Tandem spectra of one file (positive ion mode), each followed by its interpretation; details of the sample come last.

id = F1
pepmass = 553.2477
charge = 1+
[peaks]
1. (102.091; 113) <C5H12NO+>
2. (176.071; 88) <C10H10NO2+>
3. (181.131; 209) <C8H18N2NaO+>
4. (182.081; 133) <C9H12NO3+>
5. (191.115; 91) <C9H16N2NaO+>
6. (199.108; 176) <C9H15N2O3+>
7. (200.092; 88) <C9H14NO4+>
8. (203.082; 120) <C11H11N2O2+>
9. (217.118; 169) <C9H17N2O4+>
10. (221.092; 117) <C11H13N2O3+>
11. (239.102; 89) <C11H15N2O4+>
12. (251.136; 142) <C11H20N2NaO3+>
13. (295.126; 120)
14. (319.092; 506)
15. (323.122; 189) <C13H20N2NaO6+>
16. (337.103; 110) <C15H17N2O7+>
17. (395.106; 731) <C15H20N2NaO9+>
18. (396.110; 83)
19. (437.204; 138) <C20H29N4O7+>
20. (517.193; 276)
21. (535.203; 248)
22. (553.249; 1000) <C23H38N4NaO10+ precursor>
Interpretation: C23H38N4NaO10+; most likely C23H38N4O10 as [M+Na]+. No structure assigned. This ion alone may not settle the call. Retention time: 162 s.

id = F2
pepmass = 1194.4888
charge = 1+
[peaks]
1. (112.076; 37)
2. (217.118; 986) <C9H17N2O4+>
3. (218.122; 38)
4. (227.102; 223) <C10H15N2O4+>
5. (301.139; 85) <C13H21N2O6+>
6. (327.118; 261)
7. (337.103; 82)
8. (345.129; 476)
9. (346.132; 32)
10. (355.113; 68)
11. (373.124; 391)
12. (535.203; 74)
13. (553.213; 223)
14. (571.224; 612)
15. (572.227; 76)
16. (589.235; 1000)
17. (590.238; 129)
Interpretation: C48H76N9O26+; most likely C24H36N4O13 as [2M+NH4]+. No structure assigned. This ion alone may not settle the call. Retention time: 163 s.

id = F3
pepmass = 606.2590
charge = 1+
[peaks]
1. (112.076; 107) <C6H10NO+>
2. (199.108; 55) <C9H15N2O3+>
3. (200.092; 59) <C9H14NO4+>
4. (217.118; 1000) <C9H17N2O4+>
5. (218.122; 58)
6. (227.103; 414) <C10H15N2O4+>
7. (301.139; 122) <C13H21N2O6+>
8. (309.108; 73) <C14H17N2O6+>
9. (319.092; 53) <C15H15N2O6+>
10. (327.119; 515) <C14H19N2O7+>
11. (328.122; 42)
12. (337.103; 148) <C15H17N2O7+>
13. (345.129; 359) <C14H21N2O8+>
14. (346.133; 32)
15. (355.113; 73) <C15H19N2O8+>
16. (373.124; 221) <C15H21N2O9+>
17. (517.193; 40)
18. (535.203; 91) <C24H31N4O10+>
19. (553.214; 171) <C24H33N4O11+>
20. (571.224; 273) <C24H35N4O12+>
21. (572.228; 49)
22. (589.235; 134) <C24H37N4O13+>
Interpretation: C24H40N5O13+; most likely C24H36N4O13 as [M+NH4]+. No structure assigned. This ion alone may not settle the call. Retention time: 163 s.

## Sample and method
Species: Flavobacterium sp. OV086
MS platform: Q Exactive
Study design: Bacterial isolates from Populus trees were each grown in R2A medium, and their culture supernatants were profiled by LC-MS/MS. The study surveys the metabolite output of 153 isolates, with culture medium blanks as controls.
Material: culture supernatant
Strain: Flavobacterium sp. OV086
Method: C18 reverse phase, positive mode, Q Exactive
Medium: R2A
Extract: methanol-water (1:1)
Dataset: Populus trees 153 microbial isolates
Tags: Populus tree, Plant-microbiome
